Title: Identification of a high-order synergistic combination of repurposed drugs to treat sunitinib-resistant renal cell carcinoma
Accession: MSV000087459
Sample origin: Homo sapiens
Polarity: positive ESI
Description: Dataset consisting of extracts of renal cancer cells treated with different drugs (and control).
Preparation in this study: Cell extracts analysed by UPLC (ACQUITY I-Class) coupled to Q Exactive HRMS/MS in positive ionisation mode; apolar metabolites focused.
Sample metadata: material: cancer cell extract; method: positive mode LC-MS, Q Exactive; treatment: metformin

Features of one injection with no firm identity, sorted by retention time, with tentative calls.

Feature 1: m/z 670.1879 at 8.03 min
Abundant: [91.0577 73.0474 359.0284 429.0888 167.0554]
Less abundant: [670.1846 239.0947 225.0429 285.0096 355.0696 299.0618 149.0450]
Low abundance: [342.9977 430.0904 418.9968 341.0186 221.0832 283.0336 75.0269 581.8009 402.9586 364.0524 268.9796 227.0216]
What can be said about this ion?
Likely siloxane background ion.

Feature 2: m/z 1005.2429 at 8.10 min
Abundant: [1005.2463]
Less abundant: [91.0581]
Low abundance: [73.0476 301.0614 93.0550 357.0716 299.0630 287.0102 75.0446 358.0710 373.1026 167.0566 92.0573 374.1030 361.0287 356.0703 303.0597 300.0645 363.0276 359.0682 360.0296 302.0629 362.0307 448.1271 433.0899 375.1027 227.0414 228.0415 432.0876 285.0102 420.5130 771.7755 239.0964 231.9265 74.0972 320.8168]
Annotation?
No formula scored well. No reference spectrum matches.

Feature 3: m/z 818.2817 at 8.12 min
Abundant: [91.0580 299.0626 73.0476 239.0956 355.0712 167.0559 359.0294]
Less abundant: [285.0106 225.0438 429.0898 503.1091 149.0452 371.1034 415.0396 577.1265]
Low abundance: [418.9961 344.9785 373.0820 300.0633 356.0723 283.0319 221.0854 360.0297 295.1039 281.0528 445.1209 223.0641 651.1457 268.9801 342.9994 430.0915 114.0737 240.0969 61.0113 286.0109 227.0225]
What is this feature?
Likely siloxane background ion.

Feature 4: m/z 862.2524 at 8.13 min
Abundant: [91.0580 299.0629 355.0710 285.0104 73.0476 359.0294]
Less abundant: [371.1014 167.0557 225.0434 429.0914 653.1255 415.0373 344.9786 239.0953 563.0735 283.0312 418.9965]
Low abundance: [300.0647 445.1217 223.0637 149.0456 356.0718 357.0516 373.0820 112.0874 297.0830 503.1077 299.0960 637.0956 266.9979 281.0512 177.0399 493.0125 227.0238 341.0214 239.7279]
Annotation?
Likely siloxane background ion.

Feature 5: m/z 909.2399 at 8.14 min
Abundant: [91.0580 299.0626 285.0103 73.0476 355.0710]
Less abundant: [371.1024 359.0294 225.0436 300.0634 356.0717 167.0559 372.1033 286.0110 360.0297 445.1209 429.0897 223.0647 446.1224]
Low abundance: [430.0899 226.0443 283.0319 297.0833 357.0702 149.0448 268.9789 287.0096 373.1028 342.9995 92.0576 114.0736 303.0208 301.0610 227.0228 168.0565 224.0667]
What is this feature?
Likely siloxane background ion.

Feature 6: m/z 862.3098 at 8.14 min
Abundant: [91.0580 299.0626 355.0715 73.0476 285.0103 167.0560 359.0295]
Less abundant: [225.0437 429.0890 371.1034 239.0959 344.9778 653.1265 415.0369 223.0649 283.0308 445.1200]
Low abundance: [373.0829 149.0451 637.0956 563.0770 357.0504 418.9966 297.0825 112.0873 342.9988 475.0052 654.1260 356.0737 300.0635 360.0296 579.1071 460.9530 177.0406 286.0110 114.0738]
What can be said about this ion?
Likely siloxane background ion.

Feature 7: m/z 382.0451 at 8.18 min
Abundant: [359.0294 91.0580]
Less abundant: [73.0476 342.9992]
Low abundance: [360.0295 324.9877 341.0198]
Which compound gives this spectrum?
Likely siloxane background ion.

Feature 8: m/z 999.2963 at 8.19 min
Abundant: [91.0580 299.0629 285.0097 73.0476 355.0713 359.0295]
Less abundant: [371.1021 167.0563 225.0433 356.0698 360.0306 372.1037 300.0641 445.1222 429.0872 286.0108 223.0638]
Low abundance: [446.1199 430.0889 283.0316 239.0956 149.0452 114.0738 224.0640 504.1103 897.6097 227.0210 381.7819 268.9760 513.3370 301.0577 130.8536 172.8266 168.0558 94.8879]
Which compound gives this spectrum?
Likely siloxane background ion.

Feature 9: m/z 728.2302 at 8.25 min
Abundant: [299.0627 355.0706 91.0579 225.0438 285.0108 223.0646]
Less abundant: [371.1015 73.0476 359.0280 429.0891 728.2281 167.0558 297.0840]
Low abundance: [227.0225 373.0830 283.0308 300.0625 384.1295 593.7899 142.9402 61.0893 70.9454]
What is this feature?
Likely siloxane background ion.

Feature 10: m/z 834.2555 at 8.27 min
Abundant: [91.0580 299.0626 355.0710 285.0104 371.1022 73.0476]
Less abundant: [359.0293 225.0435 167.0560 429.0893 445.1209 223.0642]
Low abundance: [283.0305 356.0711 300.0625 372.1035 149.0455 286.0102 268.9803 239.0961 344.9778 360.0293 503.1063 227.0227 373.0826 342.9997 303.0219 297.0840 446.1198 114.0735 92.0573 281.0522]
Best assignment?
Likely siloxane background ion.

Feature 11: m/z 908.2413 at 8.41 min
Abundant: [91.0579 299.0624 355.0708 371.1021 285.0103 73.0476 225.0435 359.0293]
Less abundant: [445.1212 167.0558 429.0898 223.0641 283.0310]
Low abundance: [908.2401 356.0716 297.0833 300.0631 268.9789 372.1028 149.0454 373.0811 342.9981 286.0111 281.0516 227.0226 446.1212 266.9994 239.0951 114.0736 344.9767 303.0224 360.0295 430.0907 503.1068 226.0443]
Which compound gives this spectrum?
Likely siloxane background ion.

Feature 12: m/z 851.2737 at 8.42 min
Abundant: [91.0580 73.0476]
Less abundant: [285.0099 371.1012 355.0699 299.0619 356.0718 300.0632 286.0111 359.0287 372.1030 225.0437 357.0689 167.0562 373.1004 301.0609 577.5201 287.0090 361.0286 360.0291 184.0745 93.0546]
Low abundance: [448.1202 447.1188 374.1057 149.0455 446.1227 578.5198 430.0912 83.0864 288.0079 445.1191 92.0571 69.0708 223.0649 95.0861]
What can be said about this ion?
No formula scored well. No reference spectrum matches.

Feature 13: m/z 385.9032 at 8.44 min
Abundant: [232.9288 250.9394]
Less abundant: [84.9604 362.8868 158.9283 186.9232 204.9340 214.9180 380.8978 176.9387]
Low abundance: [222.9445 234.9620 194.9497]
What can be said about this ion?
Likely inorganic or metal-containing ion.

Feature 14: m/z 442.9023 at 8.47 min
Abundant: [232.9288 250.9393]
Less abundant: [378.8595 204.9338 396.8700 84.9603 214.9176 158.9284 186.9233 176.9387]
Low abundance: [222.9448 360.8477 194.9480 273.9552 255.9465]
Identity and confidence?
Likely inorganic or metal-containing ion.

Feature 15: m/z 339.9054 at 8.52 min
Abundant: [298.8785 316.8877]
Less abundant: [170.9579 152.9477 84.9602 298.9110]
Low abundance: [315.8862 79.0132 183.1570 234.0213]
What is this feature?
Likely inorganic or metal-containing ion.

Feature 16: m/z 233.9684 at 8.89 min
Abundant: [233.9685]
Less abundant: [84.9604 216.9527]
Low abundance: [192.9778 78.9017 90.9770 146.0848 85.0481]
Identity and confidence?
Likely metal adduct ion.
